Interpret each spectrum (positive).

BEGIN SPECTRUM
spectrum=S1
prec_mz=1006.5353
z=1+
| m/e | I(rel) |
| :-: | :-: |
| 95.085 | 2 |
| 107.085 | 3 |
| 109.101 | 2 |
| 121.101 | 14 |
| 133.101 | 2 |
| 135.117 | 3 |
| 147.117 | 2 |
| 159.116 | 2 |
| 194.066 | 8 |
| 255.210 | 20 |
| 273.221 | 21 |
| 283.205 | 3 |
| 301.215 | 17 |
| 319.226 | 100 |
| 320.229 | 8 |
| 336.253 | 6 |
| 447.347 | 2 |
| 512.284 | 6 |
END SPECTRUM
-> Best ion formula, uncertain: C52H80NO18+. Another ion of the same compound would help confirm this. Estimated probability 0.81. Retention 4.8 min.
Assigned peaks: m/z 121.101 C9H13+; m/z 194.066 C6H12NO6+; m/z 255.210 C19H27+; m/z 273.221 C19H29O+; m/z 301.215 C20H29O2+; m/z 319.226 C20H31O3+; m/z 336.253 C20H34NO3+; m/z 512.284 C26H42NO9+

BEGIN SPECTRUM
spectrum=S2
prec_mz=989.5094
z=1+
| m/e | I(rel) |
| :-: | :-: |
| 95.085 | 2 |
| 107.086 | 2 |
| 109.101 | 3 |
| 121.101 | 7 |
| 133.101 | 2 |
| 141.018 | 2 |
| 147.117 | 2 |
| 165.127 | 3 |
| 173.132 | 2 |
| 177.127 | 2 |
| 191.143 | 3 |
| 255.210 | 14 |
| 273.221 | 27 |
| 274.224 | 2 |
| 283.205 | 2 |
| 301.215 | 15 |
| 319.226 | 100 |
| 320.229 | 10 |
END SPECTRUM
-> Best ion formula, uncertain: C52H77O18+. Another ion of the same compound would help confirm this. Estimated probability 0.81. Retention 4.8 min.
Assigned peaks: m/z 121.101 C9H13+; m/z 255.210 C19H27+; m/z 273.221 C19H29O+; m/z 301.215 C20H29O2+; m/z 319.226 C20H31O3+

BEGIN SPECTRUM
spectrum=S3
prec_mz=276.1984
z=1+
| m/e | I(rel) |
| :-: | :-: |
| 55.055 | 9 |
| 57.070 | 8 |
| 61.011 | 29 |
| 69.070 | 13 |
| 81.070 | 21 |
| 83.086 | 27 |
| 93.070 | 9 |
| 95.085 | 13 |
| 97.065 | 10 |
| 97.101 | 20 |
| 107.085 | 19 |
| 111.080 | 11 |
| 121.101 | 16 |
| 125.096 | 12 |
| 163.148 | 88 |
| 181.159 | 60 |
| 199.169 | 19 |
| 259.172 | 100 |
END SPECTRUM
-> Mass differences fit NH3 to 259.172. Formula candidates: C14H30NO2S+, score 0.86. Top candidate: [M+H]+ of C14H29NO2S. Assuming C14H30NO2S+: peaks explained: 259.172 C14H27O2S+, 199.169 C12H23O2+, 181.159 C12H21O+, 163.148 C12H19+, 125.096 C8H13O+, 121.101 C9H13+, 111.080 C7H11O+, 107.085 C8H11+, 97.101 C7H13+, 97.065 C6H9O+, 95.085 C7H11+, 93.070 C7H9+, 83.086 C6H11+, 81.070 C6H9+, 69.070 C5H9+, 61.011 C2H5S+, 57.070 C4H9+, 55.055 C4H7+. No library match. Retention 4.8 min.

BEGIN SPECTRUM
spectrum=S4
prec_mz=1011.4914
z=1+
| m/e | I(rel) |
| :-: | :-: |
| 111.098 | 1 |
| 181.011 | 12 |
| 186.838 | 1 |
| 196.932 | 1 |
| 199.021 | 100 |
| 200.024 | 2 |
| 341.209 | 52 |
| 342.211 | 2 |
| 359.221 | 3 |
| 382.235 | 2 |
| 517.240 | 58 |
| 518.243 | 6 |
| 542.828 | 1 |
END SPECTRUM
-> Best ion formula, uncertain: C52H76NaO18+. Class: Prenol lipids. Estimated probability 0.83. Retention 4.8 min.
Assigned peaks: m/z 181.011 C6H6NaO5+; m/z 199.021 C6H8NaO6+; m/z 341.209 C20H30NaO3+; m/z 517.240 C26H38NaO9+

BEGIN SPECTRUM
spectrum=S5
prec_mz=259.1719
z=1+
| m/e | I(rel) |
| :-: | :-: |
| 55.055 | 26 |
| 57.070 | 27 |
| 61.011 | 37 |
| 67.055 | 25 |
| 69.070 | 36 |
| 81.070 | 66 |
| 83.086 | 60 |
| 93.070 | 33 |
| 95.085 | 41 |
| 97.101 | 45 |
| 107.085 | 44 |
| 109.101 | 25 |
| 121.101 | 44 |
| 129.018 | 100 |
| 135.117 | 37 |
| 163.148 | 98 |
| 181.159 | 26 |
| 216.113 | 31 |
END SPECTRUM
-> Best ion formula, uncertain: C17H23O2+. Estimated probability 0.62. Retention 4.8 min.
Assigned peaks: m/z 55.055 C4H7+; m/z 57.070 C4H9+; m/z 67.055 C5H7+; m/z 69.070 C5H9+; m/z 81.070 C6H9+; m/z 83.086 C6H11+; m/z 93.070 C7H9+; m/z 95.085 C7H11+; m/z 97.101 C7H13+; m/z 107.085 C8H11+; m/z 109.101 C8H13+; m/z 121.101 C9H13+; m/z 135.117 C10H15+; m/z 163.148 C12H19+

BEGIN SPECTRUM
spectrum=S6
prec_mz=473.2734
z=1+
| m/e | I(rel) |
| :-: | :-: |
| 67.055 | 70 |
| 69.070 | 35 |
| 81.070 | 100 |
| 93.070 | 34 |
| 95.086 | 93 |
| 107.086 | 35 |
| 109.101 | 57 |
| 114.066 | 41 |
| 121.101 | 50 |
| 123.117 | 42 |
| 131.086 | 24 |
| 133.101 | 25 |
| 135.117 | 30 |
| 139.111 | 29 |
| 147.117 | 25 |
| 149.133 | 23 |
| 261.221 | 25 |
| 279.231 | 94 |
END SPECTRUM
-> Best ion formula, uncertain: C24H41O9+. Estimated probability 0.64. Retention 4.8 min.
Assigned peaks: m/z 67.055 C5H7+; m/z 69.070 C5H9+; m/z 81.070 C6H9+; m/z 93.070 C7H9+; m/z 95.086 C7H11+; m/z 107.086 C8H11+; m/z 109.101 C8H13+; m/z 121.101 C9H13+; m/z 123.117 C9H15+; m/z 131.086 C10H11+; m/z 133.101 C10H13+; m/z 135.117 C10H15+; m/z 139.111 C9H15O+; m/z 147.117 C11H15+; m/z 149.133 C11H17+; m/z 261.221 C18H29O+; m/z 279.231 C18H31O2+

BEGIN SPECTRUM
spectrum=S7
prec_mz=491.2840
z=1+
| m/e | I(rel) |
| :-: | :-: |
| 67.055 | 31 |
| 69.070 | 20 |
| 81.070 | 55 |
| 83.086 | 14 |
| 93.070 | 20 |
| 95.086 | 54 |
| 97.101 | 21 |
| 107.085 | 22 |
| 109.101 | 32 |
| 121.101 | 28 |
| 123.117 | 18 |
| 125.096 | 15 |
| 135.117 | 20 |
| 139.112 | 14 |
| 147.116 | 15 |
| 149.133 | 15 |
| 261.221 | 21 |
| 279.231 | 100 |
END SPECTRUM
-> Ion C24H43O10+, likely [M+H]+ of C24H42O10; structure open. Class: Fatty Acyls. Estimated probability 0.86. Retention 4.8 min.
Assigned peaks: m/z 67.055 C5H7+; m/z 69.070 C5H9+; m/z 81.070 C6H9+; m/z 83.086 C6H11+; m/z 93.070 C7H9+; m/z 95.086 C7H11+; m/z 97.101 C7H13+; m/z 107.085 C8H11+; m/z 109.101 C8H13+; m/z 121.101 C9H13+; m/z 123.117 C9H15+; m/z 125.096 C8H13O+; m/z 135.117 C10H15+; m/z 139.112 C9H15O+; m/z 147.116 C11H15+; m/z 149.133 C11H17+; m/z 261.221 C18H29O+; m/z 279.231 C18H31O2+
Structure candidates for C24H42O10 [M+H]+, most likely first: 10% 9-Hydroxy-10-O-glucuronoside-12Z-octadecenoate, CCCCCC=CCC(OC1OC(C(=O)O)C(O)C(O)C1O)C(O)CCCCCCCC(=O)O; 8% 12-Hydroxy-13-O-glucuronoside-octadec-9Z-enoate, CCCCCC(O)C(CC=CCCCCCCCC(=O)O)OC1OC(C(=O)O)C(O)C(O)C1O; 8% 12-O-Glucuronoside-13-hydroxyoctadec-9Z-enoate, CCCCCC(OC1OC(C(=O)O)C(O)C(O)C1O)C(O)CC=CCCCCCCCC(=O)O; 74% none of these

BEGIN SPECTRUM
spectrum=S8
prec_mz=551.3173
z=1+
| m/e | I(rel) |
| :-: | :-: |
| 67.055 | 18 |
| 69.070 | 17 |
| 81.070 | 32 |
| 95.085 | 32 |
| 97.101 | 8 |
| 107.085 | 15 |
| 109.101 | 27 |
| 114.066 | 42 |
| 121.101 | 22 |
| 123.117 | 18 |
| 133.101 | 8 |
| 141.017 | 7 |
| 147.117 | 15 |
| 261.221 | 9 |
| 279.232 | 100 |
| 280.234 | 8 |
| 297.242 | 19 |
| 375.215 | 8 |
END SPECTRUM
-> Best ion formula, uncertain: C30H47O9+. This scan alone may not settle the call. Estimated probability 0.78. Retention 4.8 min.
Assigned peaks: m/z 67.055 C5H7+; m/z 69.070 C5H9+; m/z 81.070 C6H9+; m/z 95.085 C7H11+; m/z 97.101 C7H13+; m/z 107.085 C8H11+; m/z 109.101 C8H13+; m/z 121.101 C9H13+; m/z 123.117 C9H15+; m/z 133.101 C10H13+; m/z 147.117 C11H15+; m/z 261.221 C18H29O+; m/z 279.232 C18H31O2+; m/z 297.242 C18H33O3+; m/z 375.215 C22H31O5+

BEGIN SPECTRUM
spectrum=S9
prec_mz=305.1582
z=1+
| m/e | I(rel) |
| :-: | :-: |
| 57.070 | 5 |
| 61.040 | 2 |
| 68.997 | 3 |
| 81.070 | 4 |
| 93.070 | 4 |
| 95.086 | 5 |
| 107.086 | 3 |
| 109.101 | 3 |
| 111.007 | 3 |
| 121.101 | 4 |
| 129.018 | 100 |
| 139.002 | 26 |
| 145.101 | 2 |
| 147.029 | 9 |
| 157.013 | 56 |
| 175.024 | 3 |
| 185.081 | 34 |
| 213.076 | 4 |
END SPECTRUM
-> Tentatively 5-butoxy-3-butoxycarbonyl-3-hydroxy-5-oxopentanoic acid, CCCCOC(=O)CC(O)(CC(=O)O)C(=O)OCCCC or a related isomer (C14H24O7, [M+H]+). Estimated probability 0.52. Retention 4.8 min.
Assigned peaks: m/z 57.070 C4H9+; m/z 81.070 C6H9+; m/z 95.086 C7H11+; m/z 121.101 C9H13+; m/z 129.018 C5H5O4+; m/z 147.029 C5H7O5+; m/z 157.013 C6H5O5+; m/z 185.081 C9H13O4+
Structure candidates for C14H24O7 [M+H]+, most likely first: 36% 5-butoxy-3-butoxycarbonyl-3-hydroxy-5-oxopentanoic acid, CCCCOC(=O)CC(O)(CC(=O)O)C(=O)OCCCC; 22% 1,3-Dibutyl citrate, CCCCOC(=O)CC(O)(CC(=O)OCCCC)C(=O)O; 3% CCCCOC(=O)CC(O)(CC(=O)OCC)C(=O)OCC; 39% none of these

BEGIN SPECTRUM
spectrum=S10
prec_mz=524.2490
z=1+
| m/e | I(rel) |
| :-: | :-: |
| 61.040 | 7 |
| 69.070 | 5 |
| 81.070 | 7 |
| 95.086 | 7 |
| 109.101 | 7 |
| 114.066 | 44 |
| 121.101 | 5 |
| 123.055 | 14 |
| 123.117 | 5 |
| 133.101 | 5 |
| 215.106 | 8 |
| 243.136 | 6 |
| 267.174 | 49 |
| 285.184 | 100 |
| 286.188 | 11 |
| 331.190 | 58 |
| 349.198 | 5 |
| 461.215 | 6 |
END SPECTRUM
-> Ion C26H38NO10+, likely [M+NH4]+ of C26H34O10; structure open. Estimated probability 0.84. Retention 4.9 min.
Assigned peaks: m/z 69.070 C5H9+; m/z 81.070 C6H9+; m/z 95.086 C7H11+; m/z 109.101 C8H13+; m/z 121.101 C9H13+; m/z 123.117 C9H15+; m/z 133.101 C10H13+; m/z 215.106 C14H15O2+; m/z 267.174 C19H23O+; m/z 285.184 C19H25O2+; m/z 331.190 C20H27O4+; m/z 461.215 C25H33O8+

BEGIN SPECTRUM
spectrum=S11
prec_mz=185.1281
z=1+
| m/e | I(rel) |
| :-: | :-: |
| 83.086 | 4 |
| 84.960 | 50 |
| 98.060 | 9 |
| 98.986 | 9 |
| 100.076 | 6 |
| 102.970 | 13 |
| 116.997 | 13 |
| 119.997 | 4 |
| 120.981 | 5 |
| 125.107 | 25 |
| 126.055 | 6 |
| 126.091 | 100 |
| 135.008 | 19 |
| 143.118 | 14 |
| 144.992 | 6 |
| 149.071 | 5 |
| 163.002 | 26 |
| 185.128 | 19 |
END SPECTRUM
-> Ion C9H17N2O2+, likely [M+H]+ of C9H16N2O2; structure open. Estimated probability 0.76. Retention 4.9 min.
Assigned peaks: m/z 83.086 C6H11+; m/z 98.060 C5H8NO+; m/z 100.076 C5H10NO+; m/z 125.107 C7H13N2+; m/z 126.055 C6H8NO2+; m/z 126.091 C7H12NO+; m/z 143.118 C7H15N2O+; m/z 185.128 precursor
Structure candidates for C9H16N2O2 [M+H]+, most likely first: 46% N-[3-(2-oxopyrrolidin-1-yl)propyl]acetamide, CC(=O)NCCCN1CCCC1=O; 54% none of these

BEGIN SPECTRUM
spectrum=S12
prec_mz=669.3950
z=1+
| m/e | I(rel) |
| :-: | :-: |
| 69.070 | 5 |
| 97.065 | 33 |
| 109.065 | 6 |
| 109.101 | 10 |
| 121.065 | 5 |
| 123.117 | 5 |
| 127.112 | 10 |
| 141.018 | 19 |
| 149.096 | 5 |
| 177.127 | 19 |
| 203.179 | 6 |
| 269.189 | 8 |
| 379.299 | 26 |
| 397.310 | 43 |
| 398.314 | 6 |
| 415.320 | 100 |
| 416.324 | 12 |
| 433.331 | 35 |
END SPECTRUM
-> Small ions: 127.112 C8H15O+, 121.065 C8H9O+, 109.101 C8H13+, 109.065 C7H9O+, 97.065 C6H9O+, 69.070 C5H9+. Formula candidates: C34H57N2O11+, score 0.26. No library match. Retention 4.9 min.

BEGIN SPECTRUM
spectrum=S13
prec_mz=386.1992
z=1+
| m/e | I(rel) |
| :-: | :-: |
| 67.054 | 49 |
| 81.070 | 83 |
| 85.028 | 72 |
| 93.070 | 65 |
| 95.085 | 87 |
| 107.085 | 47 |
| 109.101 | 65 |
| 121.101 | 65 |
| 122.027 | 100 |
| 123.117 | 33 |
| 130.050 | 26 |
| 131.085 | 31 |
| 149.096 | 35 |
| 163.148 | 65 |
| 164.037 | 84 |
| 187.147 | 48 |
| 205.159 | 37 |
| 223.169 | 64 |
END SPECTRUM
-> Best ion formula, uncertain: C19H32NO5S+. Estimated probability 0.57. Retention 4.9 min.
Assigned peaks: m/z 67.054 C5H7+; m/z 81.070 C6H9+; m/z 85.028 C4H5O2+; m/z 93.070 C7H9+; m/z 95.085 C7H11+; m/z 107.085 C8H11+; m/z 109.101 C8H13+; m/z 121.101 C9H13+; m/z 122.027 C3H8NO2S+; m/z 123.117 C9H15+; m/z 130.050 C5H8NO3+; m/z 131.085 C10H11+; m/z 149.096 C10H13O+; m/z 163.148 C12H19+; m/z 164.037 C5H10NO3S+; m/z 187.147 C14H19+; m/z 205.159 C14H21O+; m/z 223.169 C14H23O2+

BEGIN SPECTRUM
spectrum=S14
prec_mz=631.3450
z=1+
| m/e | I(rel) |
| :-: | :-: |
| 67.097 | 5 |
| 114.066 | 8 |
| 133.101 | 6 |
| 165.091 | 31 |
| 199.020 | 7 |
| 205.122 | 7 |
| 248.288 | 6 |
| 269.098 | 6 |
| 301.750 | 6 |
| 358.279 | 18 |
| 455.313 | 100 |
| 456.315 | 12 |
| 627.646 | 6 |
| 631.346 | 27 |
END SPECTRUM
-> Ion C33H52NaO10+, likely [M+Na]+ of C33H52O10; structure open. Estimated probability 0.79. Retention 4.9 min.
Assigned peaks: m/z 133.101 C10H13+; m/z 165.091 C10H13O2+; m/z 199.020 C6H8NaO6+; m/z 205.122 C13H17O2+; m/z 269.098 C11H18NaO6+; m/z 455.313 C27H44NaO4+; m/z 631.346 precursor

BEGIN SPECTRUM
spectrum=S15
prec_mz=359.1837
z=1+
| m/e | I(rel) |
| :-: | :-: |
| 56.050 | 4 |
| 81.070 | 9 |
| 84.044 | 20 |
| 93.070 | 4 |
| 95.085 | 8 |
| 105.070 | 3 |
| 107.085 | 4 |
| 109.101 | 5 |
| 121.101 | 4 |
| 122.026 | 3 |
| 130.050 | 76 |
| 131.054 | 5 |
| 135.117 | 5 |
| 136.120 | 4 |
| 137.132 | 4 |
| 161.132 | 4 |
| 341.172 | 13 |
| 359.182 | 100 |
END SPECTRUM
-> Best ion formula, uncertain: C19H28NaO5+. This scan alone may not settle the call. Retention 4.9 min.

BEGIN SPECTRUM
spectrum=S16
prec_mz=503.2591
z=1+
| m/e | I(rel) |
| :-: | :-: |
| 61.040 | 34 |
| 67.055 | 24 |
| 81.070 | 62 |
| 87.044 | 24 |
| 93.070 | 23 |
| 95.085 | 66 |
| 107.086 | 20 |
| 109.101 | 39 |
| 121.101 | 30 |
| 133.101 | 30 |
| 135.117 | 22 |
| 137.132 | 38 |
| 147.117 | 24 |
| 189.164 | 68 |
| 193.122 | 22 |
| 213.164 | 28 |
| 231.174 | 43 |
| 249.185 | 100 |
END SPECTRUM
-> Ion C26H40NaO8+, likely [M+Na]+ of C26H40O8; structure open. This scan alone may not settle the call. Estimated probability 0.74. Retention 4.9 min.
Assigned peaks: m/z 67.055 C5H7+; m/z 81.070 C6H9+; m/z 87.044 C4H7O2+; m/z 93.070 C7H9+; m/z 95.085 C7H11+; m/z 107.086 C8H11+; m/z 109.101 C8H13+; m/z 121.101 C9H13+; m/z 133.101 C10H13+; m/z 135.117 C10H15+; m/z 137.132 C10H17+; m/z 147.117 C11H15+; m/z 189.164 C14H21+; m/z 193.122 C12H17O2+; m/z 213.164 C16H21+; m/z 231.174 C16H23O+; m/z 249.185 C16H25O2+

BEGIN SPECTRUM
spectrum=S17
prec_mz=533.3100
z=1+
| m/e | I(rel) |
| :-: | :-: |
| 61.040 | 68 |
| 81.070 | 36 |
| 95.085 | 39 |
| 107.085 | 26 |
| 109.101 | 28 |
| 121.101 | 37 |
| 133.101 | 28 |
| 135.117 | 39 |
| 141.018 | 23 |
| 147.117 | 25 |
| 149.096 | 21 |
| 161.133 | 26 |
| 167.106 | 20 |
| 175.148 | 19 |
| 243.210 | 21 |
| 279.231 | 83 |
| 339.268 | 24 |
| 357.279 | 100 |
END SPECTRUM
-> Best ion formula, uncertain: C30H45O8+. Another ion of the same compound would help confirm this. Estimated probability 0.87. Retention 4.9 min.
Assigned peaks: m/z 81.070 C6H9+; m/z 95.085 C7H11+; m/z 107.085 C8H11+; m/z 109.101 C8H13+; m/z 121.101 C9H13+; m/z 133.101 C10H13+; m/z 135.117 C10H15+; m/z 141.018 C6H5O4+; m/z 147.117 C11H15+; m/z 149.096 C10H13O+; m/z 161.133 C12H17+; m/z 167.106 C10H15O2+; m/z 175.148 C13H19+; m/z 243.210 C18H27+; m/z 279.231 C18H31O2+; m/z 339.268 C24H35O+; m/z 357.279 C24H37O2+

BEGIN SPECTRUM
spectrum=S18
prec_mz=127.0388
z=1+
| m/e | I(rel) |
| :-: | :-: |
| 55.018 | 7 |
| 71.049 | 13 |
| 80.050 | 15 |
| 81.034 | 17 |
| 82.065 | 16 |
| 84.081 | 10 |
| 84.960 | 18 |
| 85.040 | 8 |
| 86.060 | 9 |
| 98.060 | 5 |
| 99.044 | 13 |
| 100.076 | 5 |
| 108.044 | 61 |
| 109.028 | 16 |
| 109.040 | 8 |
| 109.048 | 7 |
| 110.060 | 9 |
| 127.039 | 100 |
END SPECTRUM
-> Mass differences fit H2O to 109.028, CO to 99.044, CH2O2 to 81.034. Small ions: 109.028 C6H5O2+, 99.044 C5H7O2+, 85.040 C3H5N2O+, 81.034 C5H5O+, 71.049 C4H7O+, 55.018 C3H3O+. No confident formula. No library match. Retention 5.0 min.

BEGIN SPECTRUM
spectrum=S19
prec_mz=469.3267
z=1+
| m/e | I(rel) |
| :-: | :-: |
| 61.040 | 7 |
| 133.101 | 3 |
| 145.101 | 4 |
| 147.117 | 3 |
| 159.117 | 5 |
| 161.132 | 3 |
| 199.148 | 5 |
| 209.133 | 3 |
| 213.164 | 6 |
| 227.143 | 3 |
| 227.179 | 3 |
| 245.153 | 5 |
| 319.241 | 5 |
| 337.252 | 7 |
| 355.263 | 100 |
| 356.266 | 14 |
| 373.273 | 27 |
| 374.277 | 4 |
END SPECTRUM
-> Ion C25H45N2O6+, likely [M+NH4]+ of C25H41NO6; structure open. Estimated probability 0.85. Retention 5.0 min.
Assigned peaks: m/z 159.117 C12H15+; m/z 199.148 C15H19+; m/z 213.164 C16H21+; m/z 245.153 C16H21O2+; m/z 319.241 C24H31+; m/z 337.252 C24H33O+; m/z 355.263 C24H35O2+; m/z 373.273 C24H37O3+
Structure candidates for C25H41NO6 [M+NH4]+, most likely first: 22% CC(CCC(=O)O)C1CCC2C3C(O)CC4CC(OC(N)=O)CCC4(C)C3CC(O)C12C (in silico); 78% none of these

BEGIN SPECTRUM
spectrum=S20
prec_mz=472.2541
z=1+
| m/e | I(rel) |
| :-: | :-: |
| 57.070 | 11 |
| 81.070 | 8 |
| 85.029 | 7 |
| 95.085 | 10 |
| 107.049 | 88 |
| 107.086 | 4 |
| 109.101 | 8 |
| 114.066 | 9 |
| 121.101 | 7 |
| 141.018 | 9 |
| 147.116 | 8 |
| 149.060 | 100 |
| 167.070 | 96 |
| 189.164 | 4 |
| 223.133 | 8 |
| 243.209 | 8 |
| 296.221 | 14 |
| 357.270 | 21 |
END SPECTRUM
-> Ion C23H38NO9+, likely [M+NH4]+ of C23H34O9; structure open. Estimated probability 0.88. Retention 5.0 min.
Assigned peaks: m/z 57.070 C4H9+; m/z 81.070 C6H9+; m/z 85.029 C4H5O2+; m/z 95.085 C7H11+; m/z 107.049 C7H7O+; m/z 107.086 C8H11+; m/z 109.101 C8H13+; m/z 121.101 C9H13+; m/z 141.018 C6H5O4+; m/z 147.116 C11H15+; m/z 149.060 C9H9O2+; m/z 167.070 C9H11O3+; m/z 189.164 C14H21+; m/z 223.133 C13H19O3+; m/z 243.209 C18H27+; m/z 296.221 C17H30NO3+
Structure candidates for C23H34O9 [M+NH4]+, most likely first: 19% CC(C)(C)c1cc(CCC(=O)OC2OC(C(=O)O)C(O)C(O)C2O)cc(C(C)(C)C)c1O (in silico); 81% none of these

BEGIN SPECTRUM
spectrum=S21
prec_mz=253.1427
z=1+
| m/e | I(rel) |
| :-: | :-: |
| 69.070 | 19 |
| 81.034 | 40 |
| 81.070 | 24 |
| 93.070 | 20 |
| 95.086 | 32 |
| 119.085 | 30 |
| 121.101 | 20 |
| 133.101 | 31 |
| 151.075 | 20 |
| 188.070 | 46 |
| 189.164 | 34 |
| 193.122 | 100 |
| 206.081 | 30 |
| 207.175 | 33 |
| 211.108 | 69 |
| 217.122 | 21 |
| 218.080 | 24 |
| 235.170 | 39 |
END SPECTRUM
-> Ion C14H21O4+, likely [M+H]+ of C14H20O4; structure open. Estimated probability 0.87. Retention 5.0 min.
Assigned peaks: m/z 69.070 C5H9+; m/z 81.034 C5H5O+; m/z 81.070 C6H9+; m/z 93.070 C7H9+; m/z 95.086 C7H11+; m/z 119.085 C9H11+; m/z 121.101 C9H13+; m/z 133.101 C10H13+; m/z 151.075 C9H11O2+; m/z 193.122 C12H17O2+; m/z 217.122 C14H17O2+

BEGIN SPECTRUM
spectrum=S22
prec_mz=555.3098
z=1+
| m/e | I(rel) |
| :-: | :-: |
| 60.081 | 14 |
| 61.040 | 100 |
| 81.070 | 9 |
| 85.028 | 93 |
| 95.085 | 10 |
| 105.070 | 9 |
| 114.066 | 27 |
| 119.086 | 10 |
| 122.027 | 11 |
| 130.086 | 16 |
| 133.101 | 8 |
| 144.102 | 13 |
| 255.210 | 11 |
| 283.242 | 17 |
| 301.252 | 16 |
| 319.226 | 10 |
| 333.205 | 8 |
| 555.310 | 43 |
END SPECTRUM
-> Small ions: 133.101 C10H13+, 130.086 C6H12NO2+, 119.086 C9H11+, 114.066 C4H8N3O+, 105.070 C8H9+, 95.085 C7H11+, 85.028 C4H5O2+, 81.070 C6H9+, 60.081 C3H10N+. Often a marker: 85.028 (the acylcarnitine marker); isomers are possible. No confident formula. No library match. Retention 5.0 min.

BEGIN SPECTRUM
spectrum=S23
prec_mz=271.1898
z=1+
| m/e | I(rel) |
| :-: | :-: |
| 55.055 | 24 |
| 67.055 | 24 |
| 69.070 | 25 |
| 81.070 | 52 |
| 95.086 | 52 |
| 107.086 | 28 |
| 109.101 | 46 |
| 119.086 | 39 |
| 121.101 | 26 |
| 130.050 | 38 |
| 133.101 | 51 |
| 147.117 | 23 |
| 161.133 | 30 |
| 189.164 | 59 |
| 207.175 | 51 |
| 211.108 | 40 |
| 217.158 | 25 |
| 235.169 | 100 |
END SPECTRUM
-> Ion C15H27O4+, likely [M+H]+ of C15H26O4; structure open. Estimated probability 0.78. Retention 5.0 min.
Assigned peaks: m/z 55.055 C4H7+; m/z 67.055 C5H7+; m/z 69.070 C5H9+; m/z 81.070 C6H9+; m/z 95.086 C7H11+; m/z 107.086 C8H11+; m/z 109.101 C8H13+; m/z 119.086 C9H11+; m/z 121.101 C9H13+; m/z 133.101 C10H13+; m/z 147.117 C11H15+; m/z 161.133 C12H17+; m/z 189.164 C14H21+; m/z 207.175 C14H23O+; m/z 217.158 C15H21O+; m/z 235.169 C15H23O2+

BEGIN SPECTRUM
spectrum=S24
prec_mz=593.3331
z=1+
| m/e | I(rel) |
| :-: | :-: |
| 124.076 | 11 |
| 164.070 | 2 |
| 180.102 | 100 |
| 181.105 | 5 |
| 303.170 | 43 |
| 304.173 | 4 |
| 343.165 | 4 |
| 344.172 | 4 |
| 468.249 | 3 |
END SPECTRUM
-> Likely Urobilinogen, CCC1=C(C)C(Cc2[nH]c(Cc3[nH]c(CC4NC(=O)C(C)=C4CC)c(C)c3CCC(=O)O)c(CCC(=O)O)c2C)NC1=O (C33H44N4O6, [M+H]+). Estimated probability 0.70. Retention 5.0 min.
Assigned peaks: m/z 124.076 C7H10NO+; m/z 180.102 C10H14NO2+; m/z 303.170 C17H23N2O3+; m/z 343.165 C19H23N2O4+
Structure candidates for C33H44N4O6 [M+H]+, most likely first: 70% Urobilinogen, CCC1=C(C)C(Cc2[nH]c(Cc3[nH]c(CC4NC(=O)C(C)=C4CC)c(C)c3CCC(=O)O)c(CCC(=O)O)c2C)NC1=O; 6% CCC1=C(C)C(Cc2[nH]c(Cc3[nH]c(CC4NC(=O)C(CC)=C4C)c(C)c3CCC(=O)O)c(CCC(=O)O)c2C)NC1=O; 24% none of these

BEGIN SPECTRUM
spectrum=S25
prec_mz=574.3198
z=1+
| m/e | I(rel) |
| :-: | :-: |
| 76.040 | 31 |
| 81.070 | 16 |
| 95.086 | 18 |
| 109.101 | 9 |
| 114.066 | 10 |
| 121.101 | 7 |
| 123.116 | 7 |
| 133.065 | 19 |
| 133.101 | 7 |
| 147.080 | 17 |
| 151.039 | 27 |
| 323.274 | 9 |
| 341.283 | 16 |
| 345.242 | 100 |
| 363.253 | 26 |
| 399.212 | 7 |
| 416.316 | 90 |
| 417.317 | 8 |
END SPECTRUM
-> Small ions: 133.101 C10H13+, 123.116 C9H15+, 121.101 C9H13+, 114.066 C4H8N3O+, 109.101 C8H13+, 95.086 C7H11+, 81.070 C6H9+, 76.040 C2H6NO2+. Formula candidates: C32H48NO6S+, score 0.16. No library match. Retention 5.0 min.

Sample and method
Organism: Homo sapiens
Instrument: Q Exactive
Preparation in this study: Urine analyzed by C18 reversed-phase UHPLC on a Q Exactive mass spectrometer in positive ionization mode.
Study design: Urine metabolomics of children and adolescents comparing healthy participants with those with type 1 diabetes. Untargeted LC-MS/MS profiling of urine samples, with solvent blanks, washes and standard mixes as controls.
Sample metadata: clinical group: type 1 diabetes; method: C18 RP-UHPLC positive mode, Q Exactive; material: urine
Data set: SEED Grants - - Urine
Tags: GNPS, Urine, SEED Grants, Metabolomics
